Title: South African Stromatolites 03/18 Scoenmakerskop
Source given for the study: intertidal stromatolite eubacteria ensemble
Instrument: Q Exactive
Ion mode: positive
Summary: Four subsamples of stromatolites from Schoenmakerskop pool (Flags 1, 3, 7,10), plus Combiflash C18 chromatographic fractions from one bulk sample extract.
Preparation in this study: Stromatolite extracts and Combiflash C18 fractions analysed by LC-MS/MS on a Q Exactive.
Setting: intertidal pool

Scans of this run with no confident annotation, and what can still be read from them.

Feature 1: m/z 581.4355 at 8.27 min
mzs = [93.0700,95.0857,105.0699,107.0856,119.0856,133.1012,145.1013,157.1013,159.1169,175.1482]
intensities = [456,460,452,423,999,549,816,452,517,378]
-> Candidate ion formulas, none certain: C41H57O2+ (100% of fragment height). Under C41H57O2+: peaks explained: 175.1482 C13H19+, 159.1169 C12H15+, 157.1013 C12H13+, 145.1013 C11H13+, 133.1012 C10H13+, 119.0856 C9H11+, 107.0856 C8H11+, 105.0699 C8H9+, 95.0857 C7H11+, 93.0700 C7H9+.

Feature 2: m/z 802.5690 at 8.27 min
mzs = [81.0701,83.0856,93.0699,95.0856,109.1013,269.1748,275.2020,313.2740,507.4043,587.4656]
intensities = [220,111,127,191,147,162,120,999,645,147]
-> Small ions: 109.1013 C8H13+, 95.0856 C7H11+, 93.0699 C7H9+, 83.0856 C6H11+, 81.0701 C6H9+.

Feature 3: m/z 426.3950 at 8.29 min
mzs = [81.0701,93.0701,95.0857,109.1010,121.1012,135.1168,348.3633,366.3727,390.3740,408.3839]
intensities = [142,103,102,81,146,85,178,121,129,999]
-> Tentatively the lipid Cer 26:1;O2 (C26H51NO3, [M+H]+). Estimated probability 0.51.
Peak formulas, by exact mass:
  81.0701: C6H9+
  93.0701: C7H9+
  95.0857: C7H11+
  109.1010: C8H13+
  121.1012: C9H13+
  135.1168: C10H15+
  348.3633: C24H46N+ loss of C2H6O3
  366.3727: C24H48NO+ loss of C2H4O2
  390.3740: C26H48NO+ loss of 2 H2O
  408.3839: C26H50NO2+ loss of H2O

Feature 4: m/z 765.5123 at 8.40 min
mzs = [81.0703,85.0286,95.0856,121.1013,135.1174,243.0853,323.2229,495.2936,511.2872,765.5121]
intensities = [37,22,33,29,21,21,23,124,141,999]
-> Small ions: 135.1174 C10H15+, 121.1013 C9H13+, 95.0856 C7H11+, 85.0286 C4H5O2+, 81.0703 C6H9+.

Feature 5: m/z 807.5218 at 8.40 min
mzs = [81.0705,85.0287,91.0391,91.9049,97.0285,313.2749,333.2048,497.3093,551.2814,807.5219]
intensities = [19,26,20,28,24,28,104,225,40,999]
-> Tentative composition C43H76NaO12+. Estimated probability 0.69.
Peak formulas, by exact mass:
  81.0705: C6H9+
  85.0287: C4H5O2+
  91.0391: C3H7O3+
  97.0285: C5H5O2+
  313.2749: C19H37O3+
  333.2048: C18H30NaO4+
  497.3093: C25H46NaO8+
  551.2814: C27H44NaO10+
  807.5219: precursor

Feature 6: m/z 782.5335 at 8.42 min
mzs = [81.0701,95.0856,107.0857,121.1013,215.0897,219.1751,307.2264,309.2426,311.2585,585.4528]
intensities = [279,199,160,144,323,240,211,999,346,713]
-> Small ions: 121.1013 C9H13+, 107.0857 C8H11+, 95.0856 C7H11+, 81.0701 C6H9+.

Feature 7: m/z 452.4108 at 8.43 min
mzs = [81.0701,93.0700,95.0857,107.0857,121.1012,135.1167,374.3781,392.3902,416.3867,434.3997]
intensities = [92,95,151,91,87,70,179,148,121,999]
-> Tentatively the lipid Cer 28:2;O2 (C28H53NO3, [M+H]+). Estimated probability 0.68.
Peak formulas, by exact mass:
  81.0701: C6H9+
  93.0700: C7H9+
  95.0857: C7H11+
  107.0857: C8H11+
  121.1012: C9H13+
  135.1167: C10H15+
  374.3781: C26H48N+ loss of C2H6O3
  392.3902: C26H50NO+ loss of C2H4O2
  434.3997: C28H52NO2+ loss of H2O

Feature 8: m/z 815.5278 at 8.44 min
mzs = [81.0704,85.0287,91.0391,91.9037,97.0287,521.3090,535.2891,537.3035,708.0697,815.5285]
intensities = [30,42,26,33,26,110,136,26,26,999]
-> Small ions: 97.0287 C5H5O2+, 91.0391 C3H7O3+, 85.0287 C4H5O2+, 81.0704 C6H9+.
